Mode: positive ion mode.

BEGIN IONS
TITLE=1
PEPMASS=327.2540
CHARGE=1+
81.071 262 C6H9+
83.086 219 C6H11+
95.086 326 C7H11+
97.102 199 C7H13+
98.985 605
109.102 232 C8H13+
111.117 100 C8H15+
123.117 173 C9H15+
129.055 125 C6H9O3+
133.102 100 C10H13+
174.993 161
207.211 109
217.196 195 C16H25+
225.222 124 C15H29O+
235.206 143
271.228 216
295.228 115 C18H31O3+ (loss of CH4O)
327.254 999 precursor
END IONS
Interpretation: Ion formula C19H35O4+; adduct and structure open. A better scan would help confirm this. (p = 0.95). Eluted at 16.1 min. Energy setting: 25.

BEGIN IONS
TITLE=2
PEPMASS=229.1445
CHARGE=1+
81.071 101 C6H9+
83.087 51 C6H11+
93.071 38
95.087 92 C7H11+
109.066 42 C7H9O+
109.102 999 C8H13+
111.081 40 C7H11O+
119.086 116 C9H11+
123.081 104 C8H11O+
137.060 89
137.097 68 C9H13O+ (loss of C3H8O3)
147.118 48 C11H15+ (loss of CH6O4)
151.076 82 C9H11O2+ (loss of C3H10O2)
155.107 160 C9H15O2+ (loss of C3H6O2)
169.087 66 C9H13O3+ (loss of C3H8O)
173.118 425 C9H17O3+ (loss of C3H4O)
187.098 71 C9H15O4+ (loss of C3H6)
229.145 806 precursor
END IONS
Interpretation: Ion C12H21O4+, likely [M+H]+ of C12H20O4; structure open. (p = 0.76). Eluted at 15.9 min. Energy setting: 25.

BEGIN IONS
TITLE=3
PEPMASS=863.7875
81.071 439 C6H9+
83.086 226 C6H11+
95.086 478 C7H11+
109.102 244 C8H13+
562.492 269
563.498 668
564.506 999
565.512 928
566.514 690
576.504 434 C36H66NO4+
577.512 702 C36H67NO4+•
578.516 534
588.510 331
589.508 646
590.518 728 C37H68NO4+
602.522 223
603.528 482 C38H69NO4+•
604.534 402 C38H70NO4+
END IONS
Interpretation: Ion formula C53H103N2O6+; adduct and structure open. Another ion of the same compound would help confirm this. (p = 0.94). Eluted at 16.6 min. Energy setting: 25.

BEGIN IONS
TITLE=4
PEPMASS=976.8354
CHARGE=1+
79.055 217 C6H7+
81.071 576 C6H9+
93.071 225 C7H9+
95.086 419 C7H11+
97.102 225 C7H13+
102.128 310
104.071 211
107.087 210 C8H11+
109.102 380 C8H13+
121.102 190 C9H13+
122.082 999
161.133 192
629.554 407 C41H73O4+
630.558 962
631.557 598 C40H73NO4+•
649.511 179 C42H67NO4+•
678.554 278 C44H72NO4+
679.561 207 C44H73NO4+•
END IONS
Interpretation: Ion formula C63H110NO6+; adduct and structure open. Likely class: Glycerolipids. A better scan would help confirm this. (p = 0.93). Eluted at 16.6 min. Energy setting: 25.

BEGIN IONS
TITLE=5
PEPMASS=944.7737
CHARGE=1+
79.055 165 C6H7+
81.071 240 C6H9+
91.055 327 C7H7+
93.071 185 C7H9+
95.086 287 C7H11+
105.071 239 C8H9+
109.102 162 C8H13+
117.071 175 C9H9+
119.086 306 C9H11+
121.102 179 C9H13+
131.086 243 C10H11+
133.102 246 C10H13+
203.180 329 C15H23+
269.227 189
313.275 694
599.506 724
623.506 999
671.506 195
END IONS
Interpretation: Ion formula C61H102NO6+; adduct and structure open. Likely class: Glycerolipids. (p = 0.99). Eluted at 16.1 min. Energy setting: 25.

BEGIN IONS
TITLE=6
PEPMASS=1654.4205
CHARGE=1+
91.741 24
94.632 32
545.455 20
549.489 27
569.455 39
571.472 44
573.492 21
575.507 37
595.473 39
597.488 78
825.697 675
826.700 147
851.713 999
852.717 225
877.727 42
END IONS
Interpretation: Tentative composition C106H189O12+. Another ion of the same compound would help confirm this. Much of the strong signal is not assigned to this ion. Eluted at 16.5 min. Energy setting: 25.

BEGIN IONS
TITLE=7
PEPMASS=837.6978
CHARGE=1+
81.071 8 C6H9+
93.075 34
93.082 8
95.086 10 C7H11+
313.276 7 C19H37O3+
535.474 19 C32H64NaO4+
555.446 12 C36H59O4+
557.455 24
561.495 23
569.460 7
573.494 17 C37H65O4+
577.524 12 C37H69O4+
581.453 19
583.472 35
595.474 29 C37H64NaO4+
599.504 13 C37H68NaO4+
609.491 7 C38H66NaO4+
837.697 999 precursor
END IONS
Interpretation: Ion formula C52H94NaO6+; adduct and structure open. Likely class: Glycerolipids. Another ion of the same compound would help confirm this. (p = 0.93). Eluted at 16.3 min. Energy setting: 25.

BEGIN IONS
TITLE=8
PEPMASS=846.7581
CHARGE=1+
81.071 219 C6H9+
83.086 89 C6H11+
95.086 199 C7H11+
109.102 86 C8H13+
110.922 101
121.102 92 C9H13+
152.914 77
189.907 71
237.221 79
392.236 88
406.141 74
429.401 69
547.474 224 C35H63O4+
548.479 384
549.479 395 C34H63NO4+•
573.488 254
574.492 794
575.496 999 C36H65NO4+•
END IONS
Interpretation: Ion formula C53H100NO6+; adduct and structure open. Likely class: Glycerolipids. A better scan would help confirm this. (p = 0.97). Eluted at 16.0 min. Energy setting: 25.

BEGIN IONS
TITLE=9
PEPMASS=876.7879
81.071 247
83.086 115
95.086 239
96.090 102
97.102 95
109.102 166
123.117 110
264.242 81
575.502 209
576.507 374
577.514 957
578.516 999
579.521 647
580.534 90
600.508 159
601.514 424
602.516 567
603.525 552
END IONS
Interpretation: Low-mass fragments fit 123.117 C9H15+, 109.102 C8H13+, 97.102 C7H13+, 95.086 C7H11+, 83.086 C6H11+, 81.071 C6H9+. Eluted at 16.5 min. Energy setting: 25.

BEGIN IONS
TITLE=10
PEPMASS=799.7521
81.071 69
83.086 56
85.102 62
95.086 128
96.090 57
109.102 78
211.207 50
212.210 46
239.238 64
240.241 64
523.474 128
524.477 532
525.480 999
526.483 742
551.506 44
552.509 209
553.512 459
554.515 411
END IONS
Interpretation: Low-mass fragments fit 109.102 C8H13+, 95.086 C7H11+, 85.102 C6H13+, 83.086 C6H11+, 81.071 C6H9+. Eluted at 16.8 min. Energy setting: 25.

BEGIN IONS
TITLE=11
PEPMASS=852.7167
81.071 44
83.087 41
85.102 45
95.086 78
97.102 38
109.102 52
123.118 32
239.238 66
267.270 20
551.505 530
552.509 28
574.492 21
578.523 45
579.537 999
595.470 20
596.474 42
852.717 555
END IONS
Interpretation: Tentative composition C53H96NaO6+. The spectrum may be mixed. Eluted at 16.6 min. Energy setting: 25.

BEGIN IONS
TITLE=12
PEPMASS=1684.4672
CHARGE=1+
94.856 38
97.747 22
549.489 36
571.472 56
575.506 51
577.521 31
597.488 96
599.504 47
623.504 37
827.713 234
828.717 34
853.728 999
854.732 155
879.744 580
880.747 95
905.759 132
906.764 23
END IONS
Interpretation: Ion formula C106H196NaO12+; adduct and structure open. Another ion of the same compound would help confirm this. Much of the strong signal is not assigned to this ion. Eluted at 16.8 min. Energy setting: 25.

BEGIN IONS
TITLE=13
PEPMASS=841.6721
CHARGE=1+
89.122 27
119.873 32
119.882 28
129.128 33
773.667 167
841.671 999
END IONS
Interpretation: Ion formula C51H94KO6+; adduct and structure open. Another ion of the same compound would help confirm this. Eluted at 16.4 min. Energy setting: 25.

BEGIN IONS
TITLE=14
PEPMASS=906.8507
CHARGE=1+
81.071 21
85.102 98 C6H13+
95.086 24
102.129 999
561.527 36
602.526 40
604.539 21
605.553 96 C39H73O4+
607.567 51
623.504 37
624.506 70
626.520 29
END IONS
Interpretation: Tentative composition C57H112NO6+. Likely class: Glycerolipids. (p = 0.84). Eluted at 16.8 min. Energy setting: 25.

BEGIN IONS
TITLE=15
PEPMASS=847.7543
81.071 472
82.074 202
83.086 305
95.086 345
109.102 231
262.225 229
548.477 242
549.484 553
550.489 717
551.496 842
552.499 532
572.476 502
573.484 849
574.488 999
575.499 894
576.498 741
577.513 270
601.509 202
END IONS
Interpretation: Tentative composition C52H99N2O6+. Another ion of the same compound would help confirm this. Eluted at 16.1 min. Energy setting: 25.

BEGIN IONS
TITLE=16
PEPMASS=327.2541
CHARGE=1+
81.071 235 C6H9+
83.086 164 C6H11+
89.061 122
95.086 350 C7H11+
97.102 215 C7H13+
98.985 780
109.102 324 C8H13+
111.117 175 C8H15+
121.102 119 C9H13+
123.117 185 C9H15+
129.056 112 C6H9O3+
174.993 184
217.196 209
225.223 140 C15H29O+
235.208 163 C16H27O+ (loss of C3H8O3)
271.228 268
295.231 186
327.254 999 precursor
END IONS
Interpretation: Ion formula C19H35O4+; adduct and structure open. A better scan would help confirm this. (p = 0.95). Eluted at 16.6 min. Energy setting: 25.

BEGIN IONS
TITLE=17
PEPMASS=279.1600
81.071 80 C6H9+
93.071 30
95.086 92 C7H11+
107.086 32
109.102 58 C8H13+
121.102 52 C9H13+
123.118 41 C9H15+
135.118 37
137.133 31
149.024 999 C8H5O3+
149.097 25
167.035 21
209.082 22
219.058 48
233.227 23
243.213 49
261.222 72
END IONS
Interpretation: Ion C16H23O4+, likely [M+H]+ of C16H22O4; structure open. Likely class: Benzene and substituted derivatives. (p = 1.00) The spectrum may be mixed. Eluted at 16.4 min. Energy setting: 25.
Candidates for C16H22O4 [M+H]+, with the chance of each: Dibutyl phthalate, CCCCOC(=O)c1ccccc1C(=O)OCCCC: 0.25; Diisobutyl phthalate, CC(C)COC(=O)c1ccccc1C(=O)OCC(C)C: 0.05; Di-tert-butyl phthalate, CC(C)(C)OC(=O)c1ccccc1C(=O)OC(C)(C)C: 0.04; other: 0.66

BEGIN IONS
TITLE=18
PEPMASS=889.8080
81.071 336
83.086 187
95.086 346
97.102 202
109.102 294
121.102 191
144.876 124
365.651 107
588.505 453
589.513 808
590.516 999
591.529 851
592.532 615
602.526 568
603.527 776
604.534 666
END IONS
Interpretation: Ion formula C56H106NO6+; adduct and structure open. Likely class: Glycerolipids. What was isolated is the M+1 isotope of that ion. (p = 0.96). Eluted at 16.6 min. Energy setting: 25.

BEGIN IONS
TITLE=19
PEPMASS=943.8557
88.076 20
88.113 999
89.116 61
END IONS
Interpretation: Tentative composition C60H112NO6+. What was isolated is the M+1 isotope of that ion. (p = 0.77) The spectrum may be mixed. Eluted at 16.6 min. Energy setting: 25.

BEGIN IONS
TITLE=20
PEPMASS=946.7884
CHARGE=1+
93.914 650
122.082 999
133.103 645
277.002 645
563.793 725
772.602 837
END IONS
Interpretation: Tentative composition C61H104NO6+. A better scan would help confirm this. Eluted at 15.7 min. Energy setting: 25.

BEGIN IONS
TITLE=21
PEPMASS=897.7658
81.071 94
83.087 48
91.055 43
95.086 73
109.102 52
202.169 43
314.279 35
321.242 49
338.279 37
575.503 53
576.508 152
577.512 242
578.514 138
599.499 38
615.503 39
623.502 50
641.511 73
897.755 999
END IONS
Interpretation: Low-mass fragments fit 109.102 C8H13+, 95.086 C7H11+, 91.055 C7H7+, 83.087 C6H11+, 81.071 C6H9+. Eluted at 16.1 min. Energy setting: 25.

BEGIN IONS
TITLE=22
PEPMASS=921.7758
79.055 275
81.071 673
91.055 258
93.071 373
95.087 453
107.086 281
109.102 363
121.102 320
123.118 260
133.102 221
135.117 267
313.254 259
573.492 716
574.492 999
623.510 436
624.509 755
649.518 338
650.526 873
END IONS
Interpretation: Ion formula C59H102NO6+; adduct and structure open. Likely class: Glycerolipids. What was isolated is the M+1 isotope of that ion. (p = 0.97). Eluted at 16.0 min. Energy setting: 25.

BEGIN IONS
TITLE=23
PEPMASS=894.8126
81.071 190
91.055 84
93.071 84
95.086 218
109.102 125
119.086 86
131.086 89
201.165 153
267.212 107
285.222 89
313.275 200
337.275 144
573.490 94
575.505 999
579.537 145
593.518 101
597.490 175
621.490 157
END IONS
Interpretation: Low-mass fragments fit 131.086 C10H11+, 119.086 C9H11+, 109.102 C8H13+, 95.086 C7H11+, 93.071 C7H9+, 91.055 C7H7+, 81.071 C6H9+. The spectrum may be mixed. Eluted at 16.1 min. Energy setting: 25.

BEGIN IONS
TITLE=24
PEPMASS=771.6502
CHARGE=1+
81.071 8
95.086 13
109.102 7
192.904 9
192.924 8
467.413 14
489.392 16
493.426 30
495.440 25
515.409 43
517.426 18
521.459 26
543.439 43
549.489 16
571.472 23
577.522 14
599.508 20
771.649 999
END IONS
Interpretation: Low-mass fragments fit 109.102 C8H13+, 95.086 C7H11+, 81.071 C6H9+. Eluted at 16.0 min. Energy setting: 25.

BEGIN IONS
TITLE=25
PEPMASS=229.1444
81.071 100 C6H9+
83.086 45 C6H11+
85.066 41 C5H9O+
95.086 94 C7H11+
109.066 38
109.102 999 C8H13+
111.081 36
119.087 93 C9H11+
123.081 94 C8H11O+
137.061 69
137.097 66 C9H13O+ (loss of C3H8O3)
147.118 41 C11H15+ (loss of CH6O4)
151.076 53 C9H11O2+ (loss of C3H10O2)
155.107 142 C9H15O2+ (loss of C3H6O2)
169.087 68 C9H13O3+ (loss of C3H8O)
173.118 414 C9H17O3+ (loss of C3H4O)
187.098 59 C9H15O4+ (loss of C3H6)
229.145 707 precursor
END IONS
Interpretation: Ion C12H21O4+, likely [M+H]+ of C12H20O4; structure open. (p = 0.76). Eluted at 16.6 min. Energy setting: 25.

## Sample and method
Species: Mus musculus
MS platform: Thermo Q Exactive Plus Orbitrap
Genotype: LBP overexpression knock-in (LBP KI/KI)
Treatment: normal diet
Material: liver
Method: positive mode, reversed phase C18
Time: 16 weeks
Sample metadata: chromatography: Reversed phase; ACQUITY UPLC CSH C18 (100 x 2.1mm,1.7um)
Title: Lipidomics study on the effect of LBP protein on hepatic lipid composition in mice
